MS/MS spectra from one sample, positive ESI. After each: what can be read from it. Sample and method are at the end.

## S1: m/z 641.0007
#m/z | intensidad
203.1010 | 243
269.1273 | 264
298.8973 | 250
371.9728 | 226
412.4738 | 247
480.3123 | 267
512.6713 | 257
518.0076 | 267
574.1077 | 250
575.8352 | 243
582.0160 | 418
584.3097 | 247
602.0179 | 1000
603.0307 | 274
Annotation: Unassigned. RT = 3.0 min

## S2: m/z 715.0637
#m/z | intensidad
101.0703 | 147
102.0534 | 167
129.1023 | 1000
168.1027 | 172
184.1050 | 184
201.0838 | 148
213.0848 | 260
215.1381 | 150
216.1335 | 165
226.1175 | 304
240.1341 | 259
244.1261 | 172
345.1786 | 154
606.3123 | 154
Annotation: Fragments with one fitting formula: 129.1023 C6H13N2O+, 102.0534 C4H8NO2+, 101.0703 C4H9N2O+. RT = 3.7 min

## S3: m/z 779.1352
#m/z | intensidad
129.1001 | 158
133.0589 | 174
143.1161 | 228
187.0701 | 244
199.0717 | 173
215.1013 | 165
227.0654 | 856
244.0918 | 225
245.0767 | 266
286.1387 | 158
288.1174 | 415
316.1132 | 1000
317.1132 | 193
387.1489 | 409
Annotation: Unknown. RT = 3.8 min

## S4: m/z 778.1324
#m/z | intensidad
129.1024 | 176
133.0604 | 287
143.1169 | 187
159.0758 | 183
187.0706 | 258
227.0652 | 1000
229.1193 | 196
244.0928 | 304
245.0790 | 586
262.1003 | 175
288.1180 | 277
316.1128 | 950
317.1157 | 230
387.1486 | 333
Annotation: Fragments with one fitting formula: 129.1024 C6H13N2O+. RT = 3.8 min

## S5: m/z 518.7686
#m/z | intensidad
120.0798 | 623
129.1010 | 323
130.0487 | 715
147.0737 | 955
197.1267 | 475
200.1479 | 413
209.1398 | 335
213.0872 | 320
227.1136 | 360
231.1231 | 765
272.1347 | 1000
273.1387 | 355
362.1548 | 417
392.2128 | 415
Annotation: Fragments with one fitting formula: 120.0798 C8H10N+. RT = 3.9 min

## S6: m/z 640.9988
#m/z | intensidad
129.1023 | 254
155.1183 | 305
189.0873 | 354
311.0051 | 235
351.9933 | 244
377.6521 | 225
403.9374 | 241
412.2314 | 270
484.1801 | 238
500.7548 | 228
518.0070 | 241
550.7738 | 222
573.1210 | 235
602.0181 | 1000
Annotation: Fragments with one fitting formula: 155.1183 C8H15N2O+, 129.1023 C6H13N2O+. RT = 4.0 min

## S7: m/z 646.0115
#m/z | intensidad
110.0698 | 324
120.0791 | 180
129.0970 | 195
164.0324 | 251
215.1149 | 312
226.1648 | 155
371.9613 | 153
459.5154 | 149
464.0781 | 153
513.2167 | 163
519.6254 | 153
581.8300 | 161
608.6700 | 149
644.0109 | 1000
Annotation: Unassigned. RT = 4.9 min

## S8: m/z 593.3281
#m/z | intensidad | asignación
110.0748 | 146 | 
129.1055 | 220 | 
257.1222 | 128 | C10H17N4O4+
265.1331 | 109 | C17H17N2O+
343.1631 | 917 | C19H23N2O4+
344.1713 | 1000 | C19H24N2O4+•
345.1757 | 218 | 
466.2339 | 135 | 
468.2443 | 437 | C26H34N3O5+
546.0058 | 113 | 
554.2557 | 164 | 
554.3157 | 107 | C31H44N3O6+ loss of C2HN
591.3231 | 120 | 
593.3345 | 304 | precursor
Annotation: Likely formula C33H44N4O6 ([M+H]+, ion C33H45N4O6+). Class: Tetrapyrroles and derivatives. A better scan would help confirm this. Estimated probability 0.75. RT = 5.2 min.
Structure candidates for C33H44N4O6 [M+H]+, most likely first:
  CCC1=C(C)C(=O)NC1CC1=NC(=Cc2[nH]c(CC3NC(=O)C(CC)C3C)c(C)c2CCC(=O)O)C(CCC(=O)O)=C1C (in silico), p=0.10
  CCC=C(C)C(Cc1[nH]c(C=C2N=C(CC3NC(=O)C(C)=C3CC)C(C)=C2CCC(=O)O)c(CCC(=O)O)c1C)NC=O, p=0.03
  none of these, p=0.87

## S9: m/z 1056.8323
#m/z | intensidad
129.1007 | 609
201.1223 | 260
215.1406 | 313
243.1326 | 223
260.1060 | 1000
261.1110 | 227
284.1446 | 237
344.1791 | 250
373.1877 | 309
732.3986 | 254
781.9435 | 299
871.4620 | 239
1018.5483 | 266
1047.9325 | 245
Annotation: Unassigned. RT = 5.3 min

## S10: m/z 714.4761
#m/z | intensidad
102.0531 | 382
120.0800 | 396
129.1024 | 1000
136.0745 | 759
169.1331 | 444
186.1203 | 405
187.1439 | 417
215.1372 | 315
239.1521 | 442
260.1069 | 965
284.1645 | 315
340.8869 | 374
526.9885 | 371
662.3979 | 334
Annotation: Fragments with one fitting formula: 129.1024 C6H13N2O+, 120.0800 C8H10N+. RT = 5.4 min

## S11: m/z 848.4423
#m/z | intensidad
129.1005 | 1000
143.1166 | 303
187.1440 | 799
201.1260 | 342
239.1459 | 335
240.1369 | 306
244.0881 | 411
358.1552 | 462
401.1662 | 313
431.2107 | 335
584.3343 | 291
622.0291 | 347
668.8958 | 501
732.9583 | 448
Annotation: Unassigned. RT = 5.5 min

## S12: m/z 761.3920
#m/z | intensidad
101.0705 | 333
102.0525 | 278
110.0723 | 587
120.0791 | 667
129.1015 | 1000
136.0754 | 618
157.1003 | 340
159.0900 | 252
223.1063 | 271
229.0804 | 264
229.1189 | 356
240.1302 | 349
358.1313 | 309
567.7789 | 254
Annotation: Fragments with one fitting formula: 157.1003 C12H13+, 101.0705 C4H9N2O+. RT = 5.9 min

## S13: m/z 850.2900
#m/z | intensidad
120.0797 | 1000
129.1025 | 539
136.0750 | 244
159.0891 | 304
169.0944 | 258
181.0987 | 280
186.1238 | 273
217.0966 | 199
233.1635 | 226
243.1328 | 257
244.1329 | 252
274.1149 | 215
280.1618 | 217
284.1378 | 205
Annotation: Fragments with one fitting formula: 129.1025 C6H13N2O+. RT = 5.9 min

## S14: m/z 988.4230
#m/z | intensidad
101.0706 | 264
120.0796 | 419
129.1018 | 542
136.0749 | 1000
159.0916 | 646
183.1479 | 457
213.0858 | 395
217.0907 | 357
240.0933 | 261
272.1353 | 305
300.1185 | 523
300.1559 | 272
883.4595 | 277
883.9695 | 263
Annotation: Fragments with one fitting formula: 101.0706 C4H9N2O+. RT = 5.9 min

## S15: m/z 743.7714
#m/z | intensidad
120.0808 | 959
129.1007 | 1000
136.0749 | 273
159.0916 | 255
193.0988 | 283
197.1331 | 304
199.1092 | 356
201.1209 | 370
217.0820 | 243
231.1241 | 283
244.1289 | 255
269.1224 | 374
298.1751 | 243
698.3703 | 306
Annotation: Fragments with one fitting formula: 120.0808 C8H10N+. RT = 5.9 min

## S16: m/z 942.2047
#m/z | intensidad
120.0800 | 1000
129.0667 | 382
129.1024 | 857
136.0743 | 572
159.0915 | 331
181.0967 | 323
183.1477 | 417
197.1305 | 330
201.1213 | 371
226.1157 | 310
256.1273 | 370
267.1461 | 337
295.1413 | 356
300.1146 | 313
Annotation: Fragments with one fitting formula: 129.1024 C6H13N2O+, 120.0800 C8H10N+. RT = 6.0 min

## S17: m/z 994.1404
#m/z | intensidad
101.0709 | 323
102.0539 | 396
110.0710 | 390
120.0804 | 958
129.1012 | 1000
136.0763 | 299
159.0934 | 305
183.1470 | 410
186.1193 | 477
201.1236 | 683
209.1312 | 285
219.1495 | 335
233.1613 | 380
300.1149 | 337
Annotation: Fragments with one fitting formula: 136.0763 C8H10NO+, 120.0804 C8H10N+, 102.0539 C4H8NO2+, 101.0709 C4H9N2O+. RT = 6.0 min

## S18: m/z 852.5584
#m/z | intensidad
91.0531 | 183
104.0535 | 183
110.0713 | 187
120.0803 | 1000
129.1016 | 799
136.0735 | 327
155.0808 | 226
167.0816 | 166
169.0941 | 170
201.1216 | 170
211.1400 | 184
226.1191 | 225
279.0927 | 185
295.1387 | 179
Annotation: Fragments with one fitting formula: 120.0803 C8H10N+. RT = 6.0 min

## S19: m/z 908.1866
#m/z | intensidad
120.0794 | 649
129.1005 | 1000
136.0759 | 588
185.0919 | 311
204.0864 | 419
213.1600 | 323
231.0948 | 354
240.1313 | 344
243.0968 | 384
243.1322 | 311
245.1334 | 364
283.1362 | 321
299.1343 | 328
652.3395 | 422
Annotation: Fragments with one fitting formula: 136.0759 C8H10NO+. RT = 6.1 min

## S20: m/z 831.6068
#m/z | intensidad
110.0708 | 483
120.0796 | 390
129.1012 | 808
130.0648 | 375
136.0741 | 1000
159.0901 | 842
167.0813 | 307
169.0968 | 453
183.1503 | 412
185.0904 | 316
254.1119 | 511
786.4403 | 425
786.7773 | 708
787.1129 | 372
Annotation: Fragments with one fitting formula: 130.0648 C9H8N+. RT = 6.4 min

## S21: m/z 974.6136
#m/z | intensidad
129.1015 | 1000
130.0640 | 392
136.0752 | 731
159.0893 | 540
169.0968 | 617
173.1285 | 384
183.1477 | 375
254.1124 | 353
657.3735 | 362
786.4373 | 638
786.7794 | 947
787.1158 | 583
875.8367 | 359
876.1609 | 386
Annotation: No confident match or formula. RT = 6.4 min

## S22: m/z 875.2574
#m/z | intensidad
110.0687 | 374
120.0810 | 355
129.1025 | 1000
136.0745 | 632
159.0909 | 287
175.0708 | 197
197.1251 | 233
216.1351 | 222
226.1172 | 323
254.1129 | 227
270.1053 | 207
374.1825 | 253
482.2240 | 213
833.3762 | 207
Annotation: Fragments with one fitting formula: 129.1025 C6H13N2O+, 120.0810 C8H10N+. RT = 6.5 min

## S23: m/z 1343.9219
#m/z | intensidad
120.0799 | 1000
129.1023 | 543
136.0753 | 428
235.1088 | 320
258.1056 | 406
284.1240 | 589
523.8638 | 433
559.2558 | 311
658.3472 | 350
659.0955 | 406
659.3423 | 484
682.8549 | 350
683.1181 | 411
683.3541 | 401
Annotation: Fragments with one fitting formula: 129.1023 C6H13N2O+, 120.0799 C8H10N+. RT = 6.5 min

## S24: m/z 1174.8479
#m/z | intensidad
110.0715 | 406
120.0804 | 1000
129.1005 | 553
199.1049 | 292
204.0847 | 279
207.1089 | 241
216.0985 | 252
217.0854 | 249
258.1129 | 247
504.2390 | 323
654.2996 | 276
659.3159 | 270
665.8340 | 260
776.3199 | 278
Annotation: Fragments with one fitting formula: 120.0804 C8H10N+. RT = 6.6 min

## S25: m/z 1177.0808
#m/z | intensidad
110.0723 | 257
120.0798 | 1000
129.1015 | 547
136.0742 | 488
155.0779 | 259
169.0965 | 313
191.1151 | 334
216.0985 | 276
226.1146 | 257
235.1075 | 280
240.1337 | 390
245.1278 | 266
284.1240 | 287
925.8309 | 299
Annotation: Ion formula probably C77H142NO6+. Much of the strong signal is not assigned to this ion. RT = 6.6 min

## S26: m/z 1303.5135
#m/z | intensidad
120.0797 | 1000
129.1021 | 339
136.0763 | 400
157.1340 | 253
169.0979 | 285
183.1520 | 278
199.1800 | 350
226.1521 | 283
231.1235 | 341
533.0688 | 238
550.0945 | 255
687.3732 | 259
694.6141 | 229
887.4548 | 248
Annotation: Fragments with one fitting formula: 157.1340 C8H17N2O+, 120.0797 C8H10N+. RT = 6.6 min

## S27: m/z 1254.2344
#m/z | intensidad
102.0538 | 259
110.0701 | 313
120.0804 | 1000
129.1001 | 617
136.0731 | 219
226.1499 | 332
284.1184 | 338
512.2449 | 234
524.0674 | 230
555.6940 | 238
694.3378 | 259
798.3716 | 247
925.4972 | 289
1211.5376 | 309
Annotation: Fragments with one fitting formula: 120.0804 C8H10N+, 102.0538 C4H8NO2+. RT = 6.6 min

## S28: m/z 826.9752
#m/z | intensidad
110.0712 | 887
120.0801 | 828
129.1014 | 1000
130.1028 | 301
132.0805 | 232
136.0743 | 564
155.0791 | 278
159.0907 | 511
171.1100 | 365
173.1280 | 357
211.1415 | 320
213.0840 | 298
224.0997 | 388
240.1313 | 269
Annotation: Fragments with one fitting formula: 159.0907 C10H11N2+, 132.0805 C9H10N+, 120.0801 C8H10N+. RT = 6.7 min

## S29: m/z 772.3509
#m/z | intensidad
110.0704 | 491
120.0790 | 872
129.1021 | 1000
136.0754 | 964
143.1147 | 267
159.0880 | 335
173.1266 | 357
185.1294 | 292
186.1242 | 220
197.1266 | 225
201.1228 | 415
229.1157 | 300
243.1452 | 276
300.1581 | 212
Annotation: Unassigned. RT = 6.8 min

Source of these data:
Organism or sample type: Mus musculus
Mass spectrometer: maXis
Preparation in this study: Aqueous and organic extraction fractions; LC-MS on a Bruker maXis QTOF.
Extract: aqueous
Data set: Mouse dataset
